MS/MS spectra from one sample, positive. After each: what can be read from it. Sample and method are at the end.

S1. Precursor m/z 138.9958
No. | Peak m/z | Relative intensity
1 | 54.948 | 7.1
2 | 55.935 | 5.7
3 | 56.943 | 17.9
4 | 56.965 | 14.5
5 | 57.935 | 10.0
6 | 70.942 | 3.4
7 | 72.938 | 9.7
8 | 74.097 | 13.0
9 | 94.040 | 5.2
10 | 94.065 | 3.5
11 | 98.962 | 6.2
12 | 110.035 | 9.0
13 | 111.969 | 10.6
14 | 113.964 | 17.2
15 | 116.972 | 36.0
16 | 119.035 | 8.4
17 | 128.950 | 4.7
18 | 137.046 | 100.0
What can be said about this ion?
Likely inorganic or metal-containing ion. A better scan would help confirm this. Confidence 0.78. Observed at 6.2 min.

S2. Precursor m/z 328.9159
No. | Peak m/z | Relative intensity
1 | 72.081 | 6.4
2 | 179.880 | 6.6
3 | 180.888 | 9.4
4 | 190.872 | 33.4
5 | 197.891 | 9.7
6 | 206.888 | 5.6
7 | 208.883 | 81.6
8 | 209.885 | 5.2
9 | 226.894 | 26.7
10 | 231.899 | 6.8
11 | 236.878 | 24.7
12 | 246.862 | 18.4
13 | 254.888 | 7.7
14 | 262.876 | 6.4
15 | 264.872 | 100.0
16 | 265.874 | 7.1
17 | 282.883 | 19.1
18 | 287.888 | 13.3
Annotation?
Likely inorganic or metal-containing ion. Confidence 0.80. Observed at 6.2 min.

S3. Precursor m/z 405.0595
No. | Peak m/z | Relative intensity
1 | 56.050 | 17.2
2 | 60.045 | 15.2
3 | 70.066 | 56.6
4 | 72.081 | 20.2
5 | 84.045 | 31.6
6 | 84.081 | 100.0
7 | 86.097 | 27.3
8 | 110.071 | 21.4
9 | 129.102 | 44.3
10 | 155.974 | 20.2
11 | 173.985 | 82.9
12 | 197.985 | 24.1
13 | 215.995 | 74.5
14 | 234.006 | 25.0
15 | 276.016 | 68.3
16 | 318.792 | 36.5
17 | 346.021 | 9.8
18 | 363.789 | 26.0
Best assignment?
By mass alone: 110.071 C5H8N3+, 86.097 C5H12N+, 84.081 C5H10N+, 84.045 C4H6NO+, 70.066 C4H8N+. Often a marker: 110.071 (histidine immonium), 86.097 (leucine or isoleucine immonium), 84.081 (lysine or pipecolate immonium); isomers are possible. Observed at 6.2 min.

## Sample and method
Sample origin: Mus musculus
Mass spectrometer: Q Exactive Plus
Sample metadata: intestine segment position: B; treatment: benznidazole; time: 10 days of treatment; material: large intestine tissue; health: acute Chagas disease (T. cruzi infected)
Study: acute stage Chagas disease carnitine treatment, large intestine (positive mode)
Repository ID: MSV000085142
